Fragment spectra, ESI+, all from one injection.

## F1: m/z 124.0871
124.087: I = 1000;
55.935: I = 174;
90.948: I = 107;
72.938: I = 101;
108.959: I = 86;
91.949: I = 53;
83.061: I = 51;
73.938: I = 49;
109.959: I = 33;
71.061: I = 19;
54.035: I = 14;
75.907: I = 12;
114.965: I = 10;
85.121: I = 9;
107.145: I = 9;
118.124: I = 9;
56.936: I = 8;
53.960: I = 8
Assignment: Reads as inorganic or metal-containing ion. Eluted at 25.2 min.

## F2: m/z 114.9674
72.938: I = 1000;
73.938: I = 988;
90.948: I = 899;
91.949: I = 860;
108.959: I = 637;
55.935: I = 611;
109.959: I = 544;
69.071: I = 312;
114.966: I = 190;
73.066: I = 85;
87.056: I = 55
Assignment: Reads as inorganic or metal-containing ion. Eluted at 25.2 min.

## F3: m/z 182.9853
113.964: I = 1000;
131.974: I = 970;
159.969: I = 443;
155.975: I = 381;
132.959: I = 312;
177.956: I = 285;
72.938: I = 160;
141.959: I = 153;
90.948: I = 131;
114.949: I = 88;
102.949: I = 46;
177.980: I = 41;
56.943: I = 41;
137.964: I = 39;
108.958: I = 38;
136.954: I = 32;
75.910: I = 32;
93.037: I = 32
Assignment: Reads as inorganic or metal-containing ion. Eluted at 25.4 min.

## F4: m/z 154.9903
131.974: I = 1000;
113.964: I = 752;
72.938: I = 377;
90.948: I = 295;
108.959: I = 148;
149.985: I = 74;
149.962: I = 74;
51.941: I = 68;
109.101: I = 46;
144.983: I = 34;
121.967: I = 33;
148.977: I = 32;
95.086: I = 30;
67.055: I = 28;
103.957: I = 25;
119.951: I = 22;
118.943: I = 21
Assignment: Reads as inorganic or metal-containing ion. Eluted at 25.5 min.

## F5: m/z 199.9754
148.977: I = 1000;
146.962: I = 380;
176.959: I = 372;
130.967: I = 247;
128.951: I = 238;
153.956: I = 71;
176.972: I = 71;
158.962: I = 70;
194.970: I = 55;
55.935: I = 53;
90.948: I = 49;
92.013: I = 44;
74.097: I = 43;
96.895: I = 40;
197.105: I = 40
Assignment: Reads as inorganic or metal-containing ion. Eluted at 25.7 min.

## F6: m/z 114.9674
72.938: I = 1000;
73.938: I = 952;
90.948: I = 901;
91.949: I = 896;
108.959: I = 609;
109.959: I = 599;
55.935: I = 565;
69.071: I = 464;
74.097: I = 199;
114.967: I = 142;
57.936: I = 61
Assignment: Reads as inorganic or metal-containing ion. Eluted at 25.7 min.

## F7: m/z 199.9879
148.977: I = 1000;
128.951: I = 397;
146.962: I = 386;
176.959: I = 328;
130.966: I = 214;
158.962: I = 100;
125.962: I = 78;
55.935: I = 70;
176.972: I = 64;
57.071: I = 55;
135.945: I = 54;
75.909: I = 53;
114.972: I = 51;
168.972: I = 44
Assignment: Reads as inorganic or metal-containing ion. Eluted at 25.9 min.

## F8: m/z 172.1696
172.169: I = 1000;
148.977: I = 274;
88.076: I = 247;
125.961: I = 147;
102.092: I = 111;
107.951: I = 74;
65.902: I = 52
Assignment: Ion formula C10H22NO+; adduct and structure open. A better scan would help confirm this. Eluted at 26.3 min.

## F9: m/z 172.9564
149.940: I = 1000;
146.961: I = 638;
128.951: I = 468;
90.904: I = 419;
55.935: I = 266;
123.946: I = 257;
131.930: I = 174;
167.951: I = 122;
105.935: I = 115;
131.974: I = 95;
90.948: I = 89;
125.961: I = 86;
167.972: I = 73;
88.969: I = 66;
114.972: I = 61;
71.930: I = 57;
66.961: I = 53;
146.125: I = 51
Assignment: Reads as inorganic or metal-containing ion. Eluted at 26.3 min.

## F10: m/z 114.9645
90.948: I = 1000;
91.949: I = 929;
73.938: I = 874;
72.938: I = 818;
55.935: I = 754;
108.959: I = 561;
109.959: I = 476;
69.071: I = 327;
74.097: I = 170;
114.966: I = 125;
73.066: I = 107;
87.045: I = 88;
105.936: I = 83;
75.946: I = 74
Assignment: Reads as inorganic or metal-containing ion. Eluted at 26.3 min.

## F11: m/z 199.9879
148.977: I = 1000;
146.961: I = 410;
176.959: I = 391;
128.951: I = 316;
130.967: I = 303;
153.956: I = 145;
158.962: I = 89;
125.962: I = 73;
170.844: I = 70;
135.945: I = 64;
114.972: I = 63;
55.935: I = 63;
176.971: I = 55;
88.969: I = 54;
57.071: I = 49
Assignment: Reads as inorganic or metal-containing ion. Eluted at 26.5 min.

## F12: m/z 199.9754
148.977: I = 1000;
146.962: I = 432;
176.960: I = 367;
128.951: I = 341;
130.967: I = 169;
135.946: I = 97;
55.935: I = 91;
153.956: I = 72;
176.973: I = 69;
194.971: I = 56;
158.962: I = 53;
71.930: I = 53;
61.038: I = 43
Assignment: Reads as inorganic or metal-containing ion. Eluted at 26.5 min.

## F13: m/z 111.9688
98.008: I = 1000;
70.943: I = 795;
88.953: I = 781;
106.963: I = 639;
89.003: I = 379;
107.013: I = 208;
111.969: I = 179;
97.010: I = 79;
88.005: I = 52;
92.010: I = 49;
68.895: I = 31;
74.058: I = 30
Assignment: Reads as inorganic or metal-containing ion. Eluted at 26.7 min.

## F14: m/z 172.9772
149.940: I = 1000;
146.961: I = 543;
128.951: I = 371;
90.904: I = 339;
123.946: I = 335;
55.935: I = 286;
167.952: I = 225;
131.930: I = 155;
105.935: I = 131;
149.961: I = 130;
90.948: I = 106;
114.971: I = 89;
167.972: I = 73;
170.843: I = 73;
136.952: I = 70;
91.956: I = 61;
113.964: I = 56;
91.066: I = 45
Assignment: Reads as inorganic or metal-containing ion. Eluted at 26.8 min.

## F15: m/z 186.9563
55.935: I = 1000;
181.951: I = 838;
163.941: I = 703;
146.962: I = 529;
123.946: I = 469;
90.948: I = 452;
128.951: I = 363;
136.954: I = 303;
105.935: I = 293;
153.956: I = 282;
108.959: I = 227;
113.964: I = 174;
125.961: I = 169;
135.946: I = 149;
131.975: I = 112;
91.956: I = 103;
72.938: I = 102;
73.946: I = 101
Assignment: Reads as inorganic or metal-containing ion. Eluted at 27.2 min.

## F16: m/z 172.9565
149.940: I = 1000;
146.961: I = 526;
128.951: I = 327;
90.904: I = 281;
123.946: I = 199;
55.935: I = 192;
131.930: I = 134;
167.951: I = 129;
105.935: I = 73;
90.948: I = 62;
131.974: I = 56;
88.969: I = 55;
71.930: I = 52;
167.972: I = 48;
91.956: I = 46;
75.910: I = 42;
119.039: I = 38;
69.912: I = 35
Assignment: Reads as inorganic or metal-containing ion. Eluted at 27.2 min.

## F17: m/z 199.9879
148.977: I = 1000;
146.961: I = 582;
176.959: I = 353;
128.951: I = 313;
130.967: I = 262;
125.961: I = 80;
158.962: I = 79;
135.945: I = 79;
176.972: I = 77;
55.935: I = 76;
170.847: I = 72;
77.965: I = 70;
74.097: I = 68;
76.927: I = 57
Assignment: Reads as inorganic or metal-containing ion. Eluted at 27.4 min.

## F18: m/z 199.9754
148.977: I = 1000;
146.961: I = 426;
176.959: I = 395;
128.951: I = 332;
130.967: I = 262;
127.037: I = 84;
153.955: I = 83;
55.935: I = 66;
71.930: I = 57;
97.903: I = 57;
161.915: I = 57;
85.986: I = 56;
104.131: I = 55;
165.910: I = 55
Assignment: Reads as inorganic or metal-containing ion. Eluted at 27.4 min.

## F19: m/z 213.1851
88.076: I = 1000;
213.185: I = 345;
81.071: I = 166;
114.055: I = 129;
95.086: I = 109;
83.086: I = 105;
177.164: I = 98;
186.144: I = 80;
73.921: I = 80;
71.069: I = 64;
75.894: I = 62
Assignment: Best ion formula, uncertain: C13H25O2+. This spectrum alone may not be enough to confirm it. Eluted at 27.9 min.

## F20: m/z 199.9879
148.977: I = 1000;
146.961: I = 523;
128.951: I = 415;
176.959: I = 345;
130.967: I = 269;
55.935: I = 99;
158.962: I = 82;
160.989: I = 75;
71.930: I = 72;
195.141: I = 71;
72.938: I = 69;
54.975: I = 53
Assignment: Reads as inorganic or metal-containing ion. Eluted at 28.0 min.

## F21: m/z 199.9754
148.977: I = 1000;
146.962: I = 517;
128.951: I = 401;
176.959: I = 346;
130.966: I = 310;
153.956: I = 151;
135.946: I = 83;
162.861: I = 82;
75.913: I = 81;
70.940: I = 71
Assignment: Reads as inorganic or metal-containing ion. Eluted at 28.2 min.

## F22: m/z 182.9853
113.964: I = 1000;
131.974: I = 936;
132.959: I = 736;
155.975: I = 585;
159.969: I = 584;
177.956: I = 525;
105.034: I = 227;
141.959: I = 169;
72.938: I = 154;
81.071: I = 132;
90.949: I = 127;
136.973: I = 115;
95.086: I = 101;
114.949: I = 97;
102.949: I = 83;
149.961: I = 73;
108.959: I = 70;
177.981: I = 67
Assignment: Reads as inorganic or metal-containing ion. Eluted at 28.2 min.

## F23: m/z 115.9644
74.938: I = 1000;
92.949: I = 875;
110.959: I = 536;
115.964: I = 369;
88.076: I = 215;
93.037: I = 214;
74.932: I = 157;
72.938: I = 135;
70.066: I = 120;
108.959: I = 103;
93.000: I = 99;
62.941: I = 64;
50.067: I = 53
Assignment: Reads as inorganic or metal-containing ion. Eluted at 28.3 min.

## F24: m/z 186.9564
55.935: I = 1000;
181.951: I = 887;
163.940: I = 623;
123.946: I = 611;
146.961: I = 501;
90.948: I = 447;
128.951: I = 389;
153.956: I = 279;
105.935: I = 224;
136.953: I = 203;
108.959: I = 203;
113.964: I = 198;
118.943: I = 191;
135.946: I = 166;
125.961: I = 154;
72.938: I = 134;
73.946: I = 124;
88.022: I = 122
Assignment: Reads as inorganic or metal-containing ion. Eluted at 28.9 min.

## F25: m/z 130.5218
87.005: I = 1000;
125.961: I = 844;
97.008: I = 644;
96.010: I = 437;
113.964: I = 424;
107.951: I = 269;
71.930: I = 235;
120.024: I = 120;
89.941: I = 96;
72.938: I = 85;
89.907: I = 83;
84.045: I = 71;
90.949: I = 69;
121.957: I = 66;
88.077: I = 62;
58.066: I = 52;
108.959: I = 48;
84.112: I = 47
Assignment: Reads as inorganic or metal-containing ion. Eluted at 29.0 min.

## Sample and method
Acquired on: Q Exactive
Method: iterative inclusion list acquisition
Run type: blank
Title: Sewage Sludge samples from March-June 2020
